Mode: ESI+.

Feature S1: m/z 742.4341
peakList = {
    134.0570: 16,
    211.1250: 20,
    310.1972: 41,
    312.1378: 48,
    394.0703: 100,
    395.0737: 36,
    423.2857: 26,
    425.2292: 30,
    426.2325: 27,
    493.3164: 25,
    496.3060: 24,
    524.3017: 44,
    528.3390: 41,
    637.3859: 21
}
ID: Formula: undetermined. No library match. Observed at 3.3 min.

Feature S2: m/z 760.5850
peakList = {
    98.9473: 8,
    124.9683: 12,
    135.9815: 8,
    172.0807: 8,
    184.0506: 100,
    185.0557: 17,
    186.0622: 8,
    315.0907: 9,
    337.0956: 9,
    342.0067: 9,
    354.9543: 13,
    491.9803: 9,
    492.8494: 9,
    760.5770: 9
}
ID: Best ion formula, uncertain: C42H83NO8P+. This scan alone may not settle the call. Estimated probability 0.77. Observed at 4.5 min.

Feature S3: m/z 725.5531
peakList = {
    86.0587: 21,
    135.0868: 19,
    146.9520: 32,
    184.0509: 56,
    185.0559: 20,
    203.1554: 22,
    316.3091: 30,
    361.2649: 27,
    437.1878: 36,
    542.4838: 78,
    543.4928: 27,
    585.5160: 27,
    666.4796: (100, "C36H70NNaO6P+ (C3H9N lost)"),
    725.5457: 39
}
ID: Tentatively the lipid SM 34:1;O2 (C39H79N2O6P, [M+Na]+). Estimated probability 0.56. Observed at 5.4 min.

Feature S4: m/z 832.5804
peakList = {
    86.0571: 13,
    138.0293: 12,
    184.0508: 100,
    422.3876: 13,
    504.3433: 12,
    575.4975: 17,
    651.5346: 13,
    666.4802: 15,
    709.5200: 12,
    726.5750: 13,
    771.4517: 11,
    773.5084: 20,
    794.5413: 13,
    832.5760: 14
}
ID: Precursor loses C3H9N to 773.5084. Small ions: 138.0293 C5H4N3O2+. Formula: undetermined. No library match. Observed at 5.8 min.

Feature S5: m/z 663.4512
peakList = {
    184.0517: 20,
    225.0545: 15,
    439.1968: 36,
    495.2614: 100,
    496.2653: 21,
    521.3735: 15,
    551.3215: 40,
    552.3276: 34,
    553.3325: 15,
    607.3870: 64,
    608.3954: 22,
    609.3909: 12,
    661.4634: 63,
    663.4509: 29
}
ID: The ion is C42H64O4P+. Observed at 7.2 min.

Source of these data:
Sample origin: Homo sapiens
Acquired on: maXis
Preparation in this study: Sputum thawed, extracted with ethyl acetate/methanol or ethanol, diluted in methanol with ampicillin standard; UPLC Kinetex C18 column, 0.1% formic acid water/acetonitrile gradient, Bruker maXis impact qTOF.
Study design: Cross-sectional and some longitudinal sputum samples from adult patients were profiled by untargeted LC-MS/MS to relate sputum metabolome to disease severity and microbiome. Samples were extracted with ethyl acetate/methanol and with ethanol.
Material: mouth rinse
Method: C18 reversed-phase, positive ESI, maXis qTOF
Dataset: Cross Sectional CF Sputum Samples
